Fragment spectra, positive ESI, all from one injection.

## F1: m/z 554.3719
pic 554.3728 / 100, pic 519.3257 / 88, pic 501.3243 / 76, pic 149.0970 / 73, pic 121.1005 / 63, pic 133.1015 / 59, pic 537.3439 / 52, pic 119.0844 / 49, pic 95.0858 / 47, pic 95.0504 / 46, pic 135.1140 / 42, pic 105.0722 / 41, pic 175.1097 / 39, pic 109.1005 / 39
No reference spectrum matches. No formula scored well. Losses from the precursor: NH3 to 537.3439. Fragments with one fitting formula: 149.0970 C10H13O+, 109.1005 C8H13+, 95.0858 C7H11+. It comes off at 4.6 min.

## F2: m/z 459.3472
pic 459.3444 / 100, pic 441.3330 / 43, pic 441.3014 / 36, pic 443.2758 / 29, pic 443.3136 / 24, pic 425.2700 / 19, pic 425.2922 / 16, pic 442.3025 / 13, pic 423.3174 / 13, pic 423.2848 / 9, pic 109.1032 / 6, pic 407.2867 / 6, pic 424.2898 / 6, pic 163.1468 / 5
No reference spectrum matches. No formula scored well. Losses from the precursor: H2O to 441.3330. It comes off at 4.9 min.

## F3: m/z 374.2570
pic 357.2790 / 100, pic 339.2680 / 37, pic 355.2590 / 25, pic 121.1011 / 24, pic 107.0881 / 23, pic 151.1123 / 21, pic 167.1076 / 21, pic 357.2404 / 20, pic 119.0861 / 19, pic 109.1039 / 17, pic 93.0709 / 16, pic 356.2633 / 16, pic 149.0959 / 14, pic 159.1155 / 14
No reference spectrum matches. No formula scored well. Fragments with one fitting formula: 167.1076 C10H15O2+, 151.1123 C10H15O+, 119.0861 C9H11+. It comes off at 4.5 min.

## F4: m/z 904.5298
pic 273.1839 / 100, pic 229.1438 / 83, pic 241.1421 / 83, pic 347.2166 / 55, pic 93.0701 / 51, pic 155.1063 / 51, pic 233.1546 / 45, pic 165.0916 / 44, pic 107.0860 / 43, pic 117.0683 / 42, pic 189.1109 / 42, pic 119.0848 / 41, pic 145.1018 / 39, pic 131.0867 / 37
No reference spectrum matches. No formula scored well. Fragments with one fitting formula: 119.0848 C9H11+, 107.0860 C8H11+, 93.0701 C7H9+. It comes off at 4.5 min.

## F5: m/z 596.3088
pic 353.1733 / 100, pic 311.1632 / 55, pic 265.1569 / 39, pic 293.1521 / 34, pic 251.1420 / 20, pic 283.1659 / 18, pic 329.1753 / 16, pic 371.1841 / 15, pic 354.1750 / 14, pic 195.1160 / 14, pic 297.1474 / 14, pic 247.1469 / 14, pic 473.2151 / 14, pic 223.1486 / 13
Assigned ions: 329.1753 C20H25O4+, 311.1632 C20H23O3+, 293.1521 C20H21O2+, 251.1420 C18H19O+. C30H46NO11+; most likely C30H42O11 as [M+NH4]+. No structure assigned. It comes off at 4.8 min.

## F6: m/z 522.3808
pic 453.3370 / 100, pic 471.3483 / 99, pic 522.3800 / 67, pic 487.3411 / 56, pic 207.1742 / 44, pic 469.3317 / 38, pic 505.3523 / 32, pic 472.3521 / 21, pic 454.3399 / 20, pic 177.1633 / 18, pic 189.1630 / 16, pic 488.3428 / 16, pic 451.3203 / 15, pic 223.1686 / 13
Peaks explained: 487.3411 C30H47O5+, 207.1742 C14H23O+. Composition C30H52NO6+; not identified further. It comes off at 4.6 min.

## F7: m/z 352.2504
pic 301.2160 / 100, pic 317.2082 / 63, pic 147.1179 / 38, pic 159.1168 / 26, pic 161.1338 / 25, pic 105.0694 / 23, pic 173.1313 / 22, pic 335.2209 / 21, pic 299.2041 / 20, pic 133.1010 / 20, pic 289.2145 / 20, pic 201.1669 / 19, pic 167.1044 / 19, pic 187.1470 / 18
C20H34NO4+; most likely C20H30O4 as [M+NH4]+. No structure assigned. It comes off at 4.7 min.

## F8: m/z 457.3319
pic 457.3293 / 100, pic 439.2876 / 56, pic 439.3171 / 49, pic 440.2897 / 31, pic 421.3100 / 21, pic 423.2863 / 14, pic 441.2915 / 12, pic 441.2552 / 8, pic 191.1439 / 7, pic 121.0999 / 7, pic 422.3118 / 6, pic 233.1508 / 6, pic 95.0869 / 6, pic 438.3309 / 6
Tentative composition C29H45O4+. It comes off at 4.7 min.

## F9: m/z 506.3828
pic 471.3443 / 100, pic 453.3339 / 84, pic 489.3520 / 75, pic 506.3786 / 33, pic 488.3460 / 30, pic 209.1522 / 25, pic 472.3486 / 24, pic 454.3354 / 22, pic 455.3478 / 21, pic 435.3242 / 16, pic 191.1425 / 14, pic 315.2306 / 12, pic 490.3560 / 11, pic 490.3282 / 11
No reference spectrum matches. No formula scored well. Losses from the precursor: NH3 to 489.3520, H2O + NH3 to 471.3443. It comes off at 4.8 min.

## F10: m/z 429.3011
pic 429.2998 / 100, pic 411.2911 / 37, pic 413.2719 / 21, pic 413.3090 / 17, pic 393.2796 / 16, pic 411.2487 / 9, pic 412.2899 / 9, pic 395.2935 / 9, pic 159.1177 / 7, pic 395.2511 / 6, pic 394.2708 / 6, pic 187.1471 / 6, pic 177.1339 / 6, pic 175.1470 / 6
Peaks explained: 411.2911 C27H39O3+, 393.2796 C27H37O2+, 159.1177 C12H15+. Tentative composition C27H41O4+. It comes off at 4.6 min.

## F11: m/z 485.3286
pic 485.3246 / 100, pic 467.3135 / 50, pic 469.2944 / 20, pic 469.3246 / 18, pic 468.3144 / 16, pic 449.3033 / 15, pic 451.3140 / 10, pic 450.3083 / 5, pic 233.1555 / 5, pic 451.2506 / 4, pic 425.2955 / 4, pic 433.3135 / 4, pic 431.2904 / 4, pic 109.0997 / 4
Composition C30H45O5+; not identified further. This scan alone may not settle the call. It comes off at 4.8 min.

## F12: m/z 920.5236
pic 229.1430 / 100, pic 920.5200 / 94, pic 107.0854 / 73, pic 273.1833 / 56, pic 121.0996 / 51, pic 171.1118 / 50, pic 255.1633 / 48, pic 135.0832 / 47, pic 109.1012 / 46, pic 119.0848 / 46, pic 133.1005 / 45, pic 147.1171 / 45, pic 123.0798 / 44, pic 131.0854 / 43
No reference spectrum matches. No formula scored well. Fragments with one fitting formula: 119.0848 C9H11+, 109.1012 C8H13+, 107.0854 C8H11+. It comes off at 4.6 min.

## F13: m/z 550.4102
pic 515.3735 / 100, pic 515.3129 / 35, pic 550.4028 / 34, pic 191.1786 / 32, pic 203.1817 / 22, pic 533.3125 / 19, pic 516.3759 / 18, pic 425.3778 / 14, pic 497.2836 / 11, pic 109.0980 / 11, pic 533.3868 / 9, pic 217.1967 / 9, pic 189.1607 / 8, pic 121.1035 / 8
Tentative composition C32H56NO6+. It comes off at 4.7 min.

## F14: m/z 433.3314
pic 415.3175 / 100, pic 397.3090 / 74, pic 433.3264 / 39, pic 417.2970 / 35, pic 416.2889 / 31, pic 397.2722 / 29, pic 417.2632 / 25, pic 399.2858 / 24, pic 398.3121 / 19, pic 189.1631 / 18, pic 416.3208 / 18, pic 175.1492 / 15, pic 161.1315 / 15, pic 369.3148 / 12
Tentative composition C27H45O4+. This spectrum alone may not be enough to confirm it. It comes off at 4.6 min.

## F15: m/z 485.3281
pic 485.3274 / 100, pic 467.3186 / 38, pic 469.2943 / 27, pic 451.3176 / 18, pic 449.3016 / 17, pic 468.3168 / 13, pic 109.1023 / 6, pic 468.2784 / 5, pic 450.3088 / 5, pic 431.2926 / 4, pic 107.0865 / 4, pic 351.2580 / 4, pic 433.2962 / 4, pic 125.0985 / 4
Main product ions: 469.2943 C29H41O5+, 433.2962 C26H41O5+, 431.2926 C30H39O2+, 107.0865 C8H11+. Composition C30H45O5+; not identified further. It comes off at 4.6 min.

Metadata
Source given for the study: eudicotyledons
Instrument: Maxis II q-TOF
Study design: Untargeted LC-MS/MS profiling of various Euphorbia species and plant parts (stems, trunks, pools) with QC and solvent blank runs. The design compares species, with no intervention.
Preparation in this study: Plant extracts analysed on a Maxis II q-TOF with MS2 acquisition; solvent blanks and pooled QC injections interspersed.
Title: Various plant parts
Keywords: Euphorbia, LC-MS
